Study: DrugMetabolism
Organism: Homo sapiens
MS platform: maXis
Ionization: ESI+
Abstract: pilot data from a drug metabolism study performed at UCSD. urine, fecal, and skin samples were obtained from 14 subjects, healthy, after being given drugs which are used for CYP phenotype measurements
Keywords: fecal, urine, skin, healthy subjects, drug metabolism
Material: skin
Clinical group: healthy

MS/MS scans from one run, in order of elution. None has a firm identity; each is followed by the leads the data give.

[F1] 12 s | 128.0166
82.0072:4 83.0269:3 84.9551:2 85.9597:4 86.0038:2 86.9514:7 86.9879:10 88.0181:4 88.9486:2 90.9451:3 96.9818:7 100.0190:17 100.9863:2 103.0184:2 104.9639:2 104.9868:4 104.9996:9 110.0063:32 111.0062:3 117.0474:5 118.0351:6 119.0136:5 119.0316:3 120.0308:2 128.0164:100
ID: The ion is C5H6NOS+.

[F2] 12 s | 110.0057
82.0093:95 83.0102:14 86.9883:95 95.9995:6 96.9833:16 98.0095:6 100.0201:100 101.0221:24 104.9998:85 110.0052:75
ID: The ion is C5H4NS+. Another ion of the same compound would help confirm this. Some main peaks are unassigned, so the spectrum may be mixed.

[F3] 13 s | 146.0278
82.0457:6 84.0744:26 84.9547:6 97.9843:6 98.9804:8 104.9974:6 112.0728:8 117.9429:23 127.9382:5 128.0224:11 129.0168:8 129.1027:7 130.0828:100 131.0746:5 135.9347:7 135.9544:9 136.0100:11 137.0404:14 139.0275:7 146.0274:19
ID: Ion formula probably C5H8NO2S+. Another ion of the same compound would help confirm this. Some main peaks are unassigned, so the spectrum may be mixed.

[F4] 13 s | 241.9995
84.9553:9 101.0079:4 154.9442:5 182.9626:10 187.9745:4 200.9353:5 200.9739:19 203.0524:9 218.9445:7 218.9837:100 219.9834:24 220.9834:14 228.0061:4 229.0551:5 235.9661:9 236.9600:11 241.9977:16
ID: Reads as inorganic or metal-containing ion.

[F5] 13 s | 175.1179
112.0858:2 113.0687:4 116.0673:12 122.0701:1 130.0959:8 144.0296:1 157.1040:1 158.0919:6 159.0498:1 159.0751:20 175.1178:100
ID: The ion is C6H15N4O2+. Likely class: Carboxylic acids and derivatives.
Peaks: 112.0858 C5H10N3+; 113.0687 C5H9N2O+; 122.0701 C6H8N3+; 130.0959 C5H12N3O+; 158.0919 C6H12N3O2+; 175.1178 precursor

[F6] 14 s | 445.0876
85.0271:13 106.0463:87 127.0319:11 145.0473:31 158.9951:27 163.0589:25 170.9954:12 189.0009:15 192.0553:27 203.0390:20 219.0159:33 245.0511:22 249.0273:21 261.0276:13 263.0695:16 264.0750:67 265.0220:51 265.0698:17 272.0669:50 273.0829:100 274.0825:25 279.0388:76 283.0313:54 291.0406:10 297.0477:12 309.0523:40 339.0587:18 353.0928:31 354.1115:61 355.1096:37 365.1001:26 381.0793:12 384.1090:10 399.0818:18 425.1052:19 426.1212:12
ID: Reads as metal adduct ion. This scan alone may not settle the call.

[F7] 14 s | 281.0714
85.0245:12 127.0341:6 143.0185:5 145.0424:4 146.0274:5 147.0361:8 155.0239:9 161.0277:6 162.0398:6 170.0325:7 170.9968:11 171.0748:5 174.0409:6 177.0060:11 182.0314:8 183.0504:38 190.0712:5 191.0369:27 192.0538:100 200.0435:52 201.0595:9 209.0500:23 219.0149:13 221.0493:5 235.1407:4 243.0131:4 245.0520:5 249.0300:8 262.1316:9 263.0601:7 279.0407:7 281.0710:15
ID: Likely calcium adduct ion: CaC12H17O5+.

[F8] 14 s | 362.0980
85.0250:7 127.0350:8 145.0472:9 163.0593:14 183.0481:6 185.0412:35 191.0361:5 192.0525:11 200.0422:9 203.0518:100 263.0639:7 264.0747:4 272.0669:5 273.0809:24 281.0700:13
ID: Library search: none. Ranked ion formulas (unconfirmed): C16H16N3O7+ (95% of fragment height). The first would be C16H15N3O7 as [M+H]+. Assuming C16H16N3O7+: fragments: 272.0669 C13H10N3O4+, 264.0747 C15H10N3O2+, 263.0639 C12H11N2O5+, 185.0412 C3H9N2O7+, 163.0593 C6H11O5+.

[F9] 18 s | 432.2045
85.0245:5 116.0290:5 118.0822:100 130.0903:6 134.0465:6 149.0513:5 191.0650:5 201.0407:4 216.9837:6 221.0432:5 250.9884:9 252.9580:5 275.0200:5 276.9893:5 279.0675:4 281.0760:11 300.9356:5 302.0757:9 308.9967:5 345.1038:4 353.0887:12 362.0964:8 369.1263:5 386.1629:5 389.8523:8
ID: Ion formula probably C23H30NO7+. This scan alone may not settle the call.

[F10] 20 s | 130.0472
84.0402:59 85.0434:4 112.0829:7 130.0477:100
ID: The ion is C3H9NNaO3+. This scan alone may not settle the call.
Peaks: 84.0402 C2H7NNaO+; 130.0477 precursor

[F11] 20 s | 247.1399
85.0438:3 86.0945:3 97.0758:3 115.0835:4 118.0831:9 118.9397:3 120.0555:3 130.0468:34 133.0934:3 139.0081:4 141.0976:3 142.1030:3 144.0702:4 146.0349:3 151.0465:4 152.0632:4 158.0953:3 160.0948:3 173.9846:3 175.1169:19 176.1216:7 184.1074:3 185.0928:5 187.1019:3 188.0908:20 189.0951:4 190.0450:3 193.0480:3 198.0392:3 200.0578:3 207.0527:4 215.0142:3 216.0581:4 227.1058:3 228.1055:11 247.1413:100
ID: Ion formula probably C9H19N4O4+. This scan alone may not settle the call.
Peaks: 86.0945 C5H12N+; 97.0758 C5H9N2+; 120.0555 C6H6N3+; 175.1169 C6H15N4O2+; 184.1074 C8H14N3O2+; 185.0928 C8H13N2O3+; 188.0908 C8H14NO4+; 247.1413 precursor
Possible structures for C9H18N4O4 [M+H]+ (probability): Octopine, CC(NC(CCCNC(=N)N)C(=O)O)C(=O)O (0.08); CC(O)C(=O)NC(CCCNC(=N)N)C(=O)O (in silico) (0.03); other (0.89)

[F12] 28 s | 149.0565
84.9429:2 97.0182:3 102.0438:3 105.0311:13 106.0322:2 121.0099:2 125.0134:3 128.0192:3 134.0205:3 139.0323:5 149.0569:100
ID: Ion formula probably C7H10NaO2+. This scan alone may not settle the call.

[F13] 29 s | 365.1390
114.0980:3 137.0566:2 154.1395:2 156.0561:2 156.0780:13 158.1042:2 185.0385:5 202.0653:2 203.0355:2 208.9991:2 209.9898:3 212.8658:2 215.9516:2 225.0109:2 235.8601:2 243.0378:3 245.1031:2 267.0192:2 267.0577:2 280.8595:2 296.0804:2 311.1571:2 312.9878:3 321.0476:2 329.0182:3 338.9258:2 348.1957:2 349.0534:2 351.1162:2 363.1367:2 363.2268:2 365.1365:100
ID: Ion formula probably C20H22NaO5+. Another ion of the same compound would help confirm this.

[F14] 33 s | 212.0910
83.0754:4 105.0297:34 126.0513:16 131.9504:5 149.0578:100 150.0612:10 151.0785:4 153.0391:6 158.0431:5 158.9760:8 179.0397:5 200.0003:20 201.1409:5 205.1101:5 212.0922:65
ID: Ion C10H14NO4+, likely [M+NH4]+ of C10H10O4; structure open.
Peaks: 149.0578 C9H9O2+; 158.0431 C6H8NO4+; 212.0922 precursor
Possible structures for C10H10O4 [M+NH4]+ (probability): 2-formyloxyethyl benzoate, O=COCCOC(=O)c1ccccc1 (in silico) (0.19); other (0.81)

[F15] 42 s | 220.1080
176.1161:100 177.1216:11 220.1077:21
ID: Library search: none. Ranked ion formulas (unconfirmed): C11H14N3O2+ (50% of fragment height). The first would be C11H13N3O2 as [M+H]+. Precursor loses CO2 to 176.1161.

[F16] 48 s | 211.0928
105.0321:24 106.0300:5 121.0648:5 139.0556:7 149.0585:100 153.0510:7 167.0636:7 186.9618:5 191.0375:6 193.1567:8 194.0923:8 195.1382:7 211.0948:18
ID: Ion formula probably C9H16NaO4+. This scan alone may not settle the call.
